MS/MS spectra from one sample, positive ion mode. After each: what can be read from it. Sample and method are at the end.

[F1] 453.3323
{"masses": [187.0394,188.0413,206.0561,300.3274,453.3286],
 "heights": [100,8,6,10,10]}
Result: Tentative composition C28H46NaO3+. This ion alone may not settle the call. It comes off at 9.2 min.

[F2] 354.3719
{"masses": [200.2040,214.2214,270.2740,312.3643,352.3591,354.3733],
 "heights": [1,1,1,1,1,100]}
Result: Ion C23H48NO+, likely [M+H]+ of C23H47NO; structure open. It comes off at 9.3 min.

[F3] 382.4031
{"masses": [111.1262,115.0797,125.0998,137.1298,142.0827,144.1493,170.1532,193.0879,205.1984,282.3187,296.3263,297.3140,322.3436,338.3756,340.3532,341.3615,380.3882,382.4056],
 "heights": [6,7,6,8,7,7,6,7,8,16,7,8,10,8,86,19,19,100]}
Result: Tentative composition C25H52NO+. This scan alone may not settle the call. It comes off at 9.4 min.

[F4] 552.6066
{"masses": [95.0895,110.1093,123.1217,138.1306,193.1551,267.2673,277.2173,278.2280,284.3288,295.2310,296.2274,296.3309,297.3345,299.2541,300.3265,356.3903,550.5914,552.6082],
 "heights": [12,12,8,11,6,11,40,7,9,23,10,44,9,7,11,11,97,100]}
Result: Tentative composition C37H78NO+. It comes off at 9.4 min.

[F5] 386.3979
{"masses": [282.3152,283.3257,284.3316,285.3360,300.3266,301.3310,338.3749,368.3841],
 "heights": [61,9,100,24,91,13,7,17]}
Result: Ion C24H52NO2+, likely [M+H]+ of C24H51NO2; structure open. (p = 0.71). It comes off at 9.4 min.
Peak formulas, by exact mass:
- 300.3266 = C19H42NO+
- 284.3316 = C19H42N+
- 282.3152 = C19H40N+

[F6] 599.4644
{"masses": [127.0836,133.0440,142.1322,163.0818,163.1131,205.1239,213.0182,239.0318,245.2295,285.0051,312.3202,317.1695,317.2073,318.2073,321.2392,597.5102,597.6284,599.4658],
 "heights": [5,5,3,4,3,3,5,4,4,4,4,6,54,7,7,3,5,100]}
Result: Tentative composition C38H63O5+. This scan alone may not settle the call. It comes off at 9.4 min.

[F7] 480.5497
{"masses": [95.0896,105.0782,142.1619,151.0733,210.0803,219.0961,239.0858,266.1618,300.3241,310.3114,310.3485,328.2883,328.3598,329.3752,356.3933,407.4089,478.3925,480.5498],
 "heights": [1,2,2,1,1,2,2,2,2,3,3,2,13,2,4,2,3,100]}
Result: Tentative composition C33H70N+. It comes off at 9.4 min.

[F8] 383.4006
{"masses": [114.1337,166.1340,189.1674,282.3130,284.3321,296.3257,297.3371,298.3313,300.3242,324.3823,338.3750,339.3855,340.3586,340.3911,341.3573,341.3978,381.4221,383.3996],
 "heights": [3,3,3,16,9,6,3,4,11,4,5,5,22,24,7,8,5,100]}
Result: Tentative composition C24H51N2O+. This scan alone may not settle the call. It comes off at 9.5 min.

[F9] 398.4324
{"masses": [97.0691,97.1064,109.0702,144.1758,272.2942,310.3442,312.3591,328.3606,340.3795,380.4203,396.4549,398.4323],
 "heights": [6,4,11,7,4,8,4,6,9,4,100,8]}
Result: Tentative composition C26H56NO+. This scan alone may not settle the call. Some main peaks are unassigned, so the spectrum may be mixed. It comes off at 9.6 min.

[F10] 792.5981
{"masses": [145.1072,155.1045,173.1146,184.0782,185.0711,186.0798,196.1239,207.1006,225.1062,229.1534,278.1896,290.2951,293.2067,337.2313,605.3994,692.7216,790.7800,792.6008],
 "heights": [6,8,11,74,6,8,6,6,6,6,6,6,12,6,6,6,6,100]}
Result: Tentative composition C44H83NNaO9+. This ion alone may not settle the call. It comes off at 9.6 min.

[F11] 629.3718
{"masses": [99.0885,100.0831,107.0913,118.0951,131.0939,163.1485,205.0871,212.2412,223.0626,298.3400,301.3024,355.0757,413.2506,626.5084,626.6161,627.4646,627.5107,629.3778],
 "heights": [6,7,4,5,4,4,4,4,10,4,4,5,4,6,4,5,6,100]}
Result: Tentative composition C38H55NaO4P+. This ion alone may not settle the call. It comes off at 9.6 min.

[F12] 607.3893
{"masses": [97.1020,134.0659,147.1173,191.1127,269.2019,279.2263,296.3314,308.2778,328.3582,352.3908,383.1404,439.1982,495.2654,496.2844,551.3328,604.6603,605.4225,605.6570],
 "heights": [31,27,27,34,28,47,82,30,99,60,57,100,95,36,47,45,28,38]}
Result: Tentative composition C38H56O4P+. This scan alone may not settle the call. It comes off at 9.6 min.

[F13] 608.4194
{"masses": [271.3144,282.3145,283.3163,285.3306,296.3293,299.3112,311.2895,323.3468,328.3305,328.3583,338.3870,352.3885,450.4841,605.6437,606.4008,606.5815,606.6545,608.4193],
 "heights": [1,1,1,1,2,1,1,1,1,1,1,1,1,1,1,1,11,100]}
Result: Tentative composition C36H60NNaO3P+. This ion alone may not settle the call. It comes off at 9.7 min.

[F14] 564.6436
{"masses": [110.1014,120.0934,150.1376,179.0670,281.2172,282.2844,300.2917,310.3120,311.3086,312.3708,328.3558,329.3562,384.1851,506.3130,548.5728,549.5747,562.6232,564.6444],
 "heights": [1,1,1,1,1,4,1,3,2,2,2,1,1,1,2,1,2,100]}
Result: Tentative composition C39H82N+. This scan alone may not settle the call. It comes off at 9.8 min.

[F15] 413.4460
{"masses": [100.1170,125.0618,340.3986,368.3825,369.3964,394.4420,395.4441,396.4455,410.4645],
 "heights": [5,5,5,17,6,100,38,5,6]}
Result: Tentative composition C26H57N2O+. This ion alone may not settle the call. Some main peaks are unassigned, so the spectrum may be mixed. It comes off at 9.8 min.

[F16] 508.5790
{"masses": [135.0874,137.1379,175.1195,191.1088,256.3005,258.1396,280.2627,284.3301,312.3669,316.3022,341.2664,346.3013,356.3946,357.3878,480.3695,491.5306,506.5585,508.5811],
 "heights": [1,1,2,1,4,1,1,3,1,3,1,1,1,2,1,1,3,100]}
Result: Tentative composition C35H74N+. It comes off at 9.8 min.

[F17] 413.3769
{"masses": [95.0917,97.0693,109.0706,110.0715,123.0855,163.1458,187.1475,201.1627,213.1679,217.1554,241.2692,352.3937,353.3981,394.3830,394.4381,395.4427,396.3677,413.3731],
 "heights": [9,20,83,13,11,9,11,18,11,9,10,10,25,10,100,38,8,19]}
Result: Tentative composition C29H49O+. This scan alone may not settle the call. Some main peaks are unassigned, so the spectrum may be mixed. It comes off at 9.8 min.

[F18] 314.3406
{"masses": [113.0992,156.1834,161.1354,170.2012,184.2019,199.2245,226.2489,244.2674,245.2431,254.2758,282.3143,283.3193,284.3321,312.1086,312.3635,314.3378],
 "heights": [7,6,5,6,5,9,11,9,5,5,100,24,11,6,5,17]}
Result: Tentative composition C20H44NO+. This scan alone may not settle the call. It comes off at 9.8 min.

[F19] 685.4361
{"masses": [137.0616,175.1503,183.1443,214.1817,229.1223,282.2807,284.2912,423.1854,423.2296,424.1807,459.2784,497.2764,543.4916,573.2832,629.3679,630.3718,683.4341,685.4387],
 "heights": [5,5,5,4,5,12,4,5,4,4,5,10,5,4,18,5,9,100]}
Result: Composition C42H63NaO4P+; not identified further. This ion alone may not settle the call. It comes off at 9.9 min.

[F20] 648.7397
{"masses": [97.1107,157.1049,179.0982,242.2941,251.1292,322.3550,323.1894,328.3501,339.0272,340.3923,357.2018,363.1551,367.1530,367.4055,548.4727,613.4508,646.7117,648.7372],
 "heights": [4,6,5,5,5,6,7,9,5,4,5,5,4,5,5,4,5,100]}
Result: Tentative composition C45H94N+. This scan alone may not settle the call. It comes off at 9.9 min.

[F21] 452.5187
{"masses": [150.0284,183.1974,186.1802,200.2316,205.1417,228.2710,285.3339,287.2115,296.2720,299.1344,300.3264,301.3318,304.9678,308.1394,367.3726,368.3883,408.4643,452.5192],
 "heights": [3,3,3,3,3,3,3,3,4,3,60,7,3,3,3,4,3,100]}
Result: Tentative composition C31H66N+. This scan alone may not settle the call. It comes off at 10.0 min.

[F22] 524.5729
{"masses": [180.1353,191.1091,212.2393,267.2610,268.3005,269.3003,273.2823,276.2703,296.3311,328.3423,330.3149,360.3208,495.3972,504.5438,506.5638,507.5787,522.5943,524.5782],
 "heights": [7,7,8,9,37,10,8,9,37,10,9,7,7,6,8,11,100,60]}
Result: Tentative composition C35H74NO+. This scan alone may not settle the call. It comes off at 10.1 min.

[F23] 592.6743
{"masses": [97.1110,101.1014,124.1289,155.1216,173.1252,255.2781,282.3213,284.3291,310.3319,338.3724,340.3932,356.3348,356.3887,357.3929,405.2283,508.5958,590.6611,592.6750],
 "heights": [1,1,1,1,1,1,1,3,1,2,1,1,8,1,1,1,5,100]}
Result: Tentative composition C41H86N+. This scan alone may not settle the call. It comes off at 10.2 min.

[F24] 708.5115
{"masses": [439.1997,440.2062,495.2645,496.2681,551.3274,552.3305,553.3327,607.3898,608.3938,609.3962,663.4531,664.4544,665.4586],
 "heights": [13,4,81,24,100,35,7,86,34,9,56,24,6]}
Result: Ranked ion formulas (unconfirmed): C37H75NO9P+ 0.12. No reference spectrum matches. It comes off at 10.2 min.

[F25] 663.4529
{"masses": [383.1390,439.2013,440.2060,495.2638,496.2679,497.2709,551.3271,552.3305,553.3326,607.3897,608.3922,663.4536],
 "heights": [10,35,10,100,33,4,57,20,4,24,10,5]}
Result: Tentative composition C42H64O4P+. This ion alone may not settle the call. It comes off at 10.3 min.

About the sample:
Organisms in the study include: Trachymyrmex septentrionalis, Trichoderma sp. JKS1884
Mass spectrometer: maXis
Study design: Fungus gardens of the fungus-growing ant Trachymyrmex septentrionalis were treated with Trichoderma sp. JKS1884 or PBS control or left untreated (dry), with or without ants. Fungus garden and ant extracts were sampled at day 0, 2 and 4 to follow metabolite changes during colonization.
Extract: dichloromethane:methanol 2:1
Time: day 2
Treatment: untreated (dry)
Material: fungus garden
Study: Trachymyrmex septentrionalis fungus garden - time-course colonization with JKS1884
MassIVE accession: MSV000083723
